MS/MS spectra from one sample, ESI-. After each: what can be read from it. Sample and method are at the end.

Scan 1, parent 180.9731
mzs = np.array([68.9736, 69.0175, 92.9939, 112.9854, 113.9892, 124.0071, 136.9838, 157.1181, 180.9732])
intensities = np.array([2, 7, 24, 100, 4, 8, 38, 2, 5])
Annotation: Reads as inorganic or metal-containing ion.

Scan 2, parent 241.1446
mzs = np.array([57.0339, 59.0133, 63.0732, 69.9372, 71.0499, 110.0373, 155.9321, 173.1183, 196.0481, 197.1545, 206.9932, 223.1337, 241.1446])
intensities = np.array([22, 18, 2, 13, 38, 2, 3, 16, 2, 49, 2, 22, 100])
assignment = ["C3H5O- loss of C10H16O3", "C2H3O2- loss of C11H18O2", "", "", "C4H7O- loss of C9H14O3", "", "", "C9H17O3- loss of C4H4O", "", "C12H21O2- loss of CO2", "", "C13H19O3- loss of H2O", "C13H21O4- (precursor)"]
Annotation: Ion C13H21O4-, likely [M-H]- of C13H22O4; structure open.

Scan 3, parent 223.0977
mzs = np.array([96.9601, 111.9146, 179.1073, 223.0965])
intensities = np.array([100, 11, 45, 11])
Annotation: Ion C12H15O4-, likely [M-H]- of C12H16O4; structure open. Some main peaks are unassigned, so the spectrum may be mixed.

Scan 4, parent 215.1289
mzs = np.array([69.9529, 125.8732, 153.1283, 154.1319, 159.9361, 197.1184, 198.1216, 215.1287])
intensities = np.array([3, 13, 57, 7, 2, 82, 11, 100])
assignment = ["", "", "C10H17O- loss of CH2O3", "", "", "C11H17O3- loss of H2O", "", "C11H19O4- (precursor)"]
Annotation: [M-H]- of C11H20O4; best candidate, uncertain: Undecanedioic acid, O=C(O)CCCCCCCCCC(=O)O. Likely class: Fatty Acyls.
Ranked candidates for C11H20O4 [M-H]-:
59% Undecanedioic acid, O=C(O)CCCCCCCCCC(=O)O
41% none of these

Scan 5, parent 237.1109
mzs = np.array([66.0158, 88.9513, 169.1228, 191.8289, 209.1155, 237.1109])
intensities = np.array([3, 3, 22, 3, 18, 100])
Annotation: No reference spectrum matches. Formula: undetermined. Losses from the precursor: CO to 209.1155.

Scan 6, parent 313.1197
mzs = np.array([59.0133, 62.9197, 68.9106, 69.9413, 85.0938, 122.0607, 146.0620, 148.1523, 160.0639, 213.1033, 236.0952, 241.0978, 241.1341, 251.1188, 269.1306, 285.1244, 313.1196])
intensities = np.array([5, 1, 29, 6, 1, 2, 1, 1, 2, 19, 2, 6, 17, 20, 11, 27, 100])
assignment = ["C2H3O2-", "", "", "", "", "C7H8NO- loss of C10H9NO3", "C9H8NO- loss of C8H9NO3", "", "", "C13H13N2O- loss of C4H4O3", "", "C14H13N2O2- loss of C3H4O2", "C15H17N2O- loss of C2O3", "C16H15N2O- loss of CH2O3", "", "C16H17N2O3- loss of CO", "C17H17N2O4- (precursor)"]
Annotation: Ion C17H17N2O4-, likely [M-H]- of C17H18N2O4; structure open.
Ranked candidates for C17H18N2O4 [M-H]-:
30% C=CC1=C(C)C(=O)NC1=Cc1[nH]c(C=O)c(CCC(=O)O)c1C
22% C=CC1=C(C)C(=Cc2[nH]c(C=O)c(CCC(=O)O)c2C)NC1=O
48% none of these

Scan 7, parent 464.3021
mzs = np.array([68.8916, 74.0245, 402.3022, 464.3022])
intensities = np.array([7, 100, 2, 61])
assignment = ["", "C2H4NO2-", "", "C26H42NO6- (precursor)"]
Annotation: [M-H]- of C26H43NO6; probably glycocholic acid, CC(CCC(=O)NCC(=O)O)C1CCC2C3C(O)CC4CC(O)CCC4(C)C3CC(O)C12C or a near isomer. Likely class: Steroids and steroid derivatives.
Ranked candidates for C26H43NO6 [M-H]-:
26% CC(CCC(=O)NCC(=O)O)C1CCC2C3C(O)CC4CC(O)CCC4(C)C3CC(C)C12O
6% CC(CCC(=O)NCC(=O)O)C1CCC2C3CC(O)C4CC(O)CCC4(C)C3CC(O)C12C
6% glycocholic acid, CC(CCC(=O)NCC(=O)O)C1CCC2C3C(O)CC4CC(O)CCC4(C)C3CC(O)C12C
4% CC(CCC(=O)NCC(=O)O)C1CCC2C3(O)CCC4CC(O)CCC4(C)C3CC(O)C12C
58% none of these

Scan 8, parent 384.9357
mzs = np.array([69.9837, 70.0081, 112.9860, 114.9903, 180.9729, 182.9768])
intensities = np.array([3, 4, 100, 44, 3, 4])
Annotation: Reads as inorganic or metal-containing ion.

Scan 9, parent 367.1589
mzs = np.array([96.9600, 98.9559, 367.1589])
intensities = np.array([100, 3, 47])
assignment = ["HO4S- hydrogen sulfate", "", "C19H27O5S- (precursor)"]
Annotation: [M-H]- of C19H28O5S, probably dehydroepiandrosterone sulfate, CC12CCC3C(CC=C4CC(OS(=O)(=O)O)CCC43C)C1CCC2=O. Likely class: Steroids and steroid derivatives.
Ranked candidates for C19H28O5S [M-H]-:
72% dehydroepiandrosterone sulfate, CC12CCC3C(CC=C4CC(OS(=O)(=O)O)CCC43C)C1CCC2=O
28% none of these

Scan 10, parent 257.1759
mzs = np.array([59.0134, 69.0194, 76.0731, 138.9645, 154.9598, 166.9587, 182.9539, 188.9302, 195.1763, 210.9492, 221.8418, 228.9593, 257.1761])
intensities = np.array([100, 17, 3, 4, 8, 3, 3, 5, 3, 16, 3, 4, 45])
assignment = ["C2H3O2- loss of C12H22O2", "", "", "", "", "", "", "", "", "", "", "", "C14H25O4- (precursor)"]
Annotation: Tentative composition C14H25O4-. This spectrum alone may not be enough to confirm it.
Ranked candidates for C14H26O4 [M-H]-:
13% Tetradecanedioic acid, O=C(O)CCCCCCCCCCCCC(=O)O
87% none of these

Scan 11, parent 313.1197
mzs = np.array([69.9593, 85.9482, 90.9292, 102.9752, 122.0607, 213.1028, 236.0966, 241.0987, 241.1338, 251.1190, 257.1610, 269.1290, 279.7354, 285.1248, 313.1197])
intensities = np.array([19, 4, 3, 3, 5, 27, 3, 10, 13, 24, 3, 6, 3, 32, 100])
assignment = ["", "", "", "", "C7H8NO- loss of C10H9NO3", "C13H13N2O- loss of C4H4O3", "", "C14H13N2O2- loss of C3H4O2", "C15H17N2O- loss of C2O3", "C16H15N2O- loss of CH2O3", "", "C16H17N2O2- loss of CO2", "", "C16H17N2O3- loss of CO", "C17H17N2O4- (precursor)"]
Annotation: Ion C17H17N2O4-, likely [M-H]- of C17H18N2O4; structure open.
Ranked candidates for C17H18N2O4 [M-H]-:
30% C=CC1=C(C)C(=O)NC1=Cc1[nH]c(C=O)c(CCC(=O)O)c1C
22% C=CC1=C(C)C(=Cc2[nH]c(C=O)c(CCC(=O)O)c2C)NC1=O
48% none of these

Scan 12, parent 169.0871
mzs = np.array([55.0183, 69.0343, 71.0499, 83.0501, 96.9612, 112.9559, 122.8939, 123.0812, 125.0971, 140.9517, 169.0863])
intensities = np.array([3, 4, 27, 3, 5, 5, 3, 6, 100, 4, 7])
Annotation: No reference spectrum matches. Formula candidates: C9H13O3- (59% of fragment height). If C9H13O3-: peaks explained: 125.0971 C8H13O-, 123.0812 C8H11O-, 71.0499 C4H7O-. Losses from the precursor: CO2 to 125.0971.

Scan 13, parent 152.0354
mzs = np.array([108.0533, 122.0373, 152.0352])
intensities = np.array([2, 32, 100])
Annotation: Ion C7H6NO3-, likely [M-H]- of C7H7NO3; structure open.

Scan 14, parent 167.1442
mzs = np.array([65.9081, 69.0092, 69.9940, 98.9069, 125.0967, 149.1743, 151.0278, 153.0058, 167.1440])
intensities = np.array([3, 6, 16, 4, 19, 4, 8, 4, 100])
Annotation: Ion C11H19O-, likely [M-H]- of C11H20O; structure open.

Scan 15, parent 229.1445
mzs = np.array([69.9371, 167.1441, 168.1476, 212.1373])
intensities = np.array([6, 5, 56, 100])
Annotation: Tentative composition C12H21O4-. Some main peaks are unassigned, so the spectrum may be mixed.

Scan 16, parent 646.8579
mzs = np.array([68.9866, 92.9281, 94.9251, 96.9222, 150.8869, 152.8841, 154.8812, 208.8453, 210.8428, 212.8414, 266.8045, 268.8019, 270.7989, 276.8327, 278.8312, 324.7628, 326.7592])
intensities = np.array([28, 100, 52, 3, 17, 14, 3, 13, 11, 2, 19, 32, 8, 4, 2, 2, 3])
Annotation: Reads as inorganic or metal-containing ion.
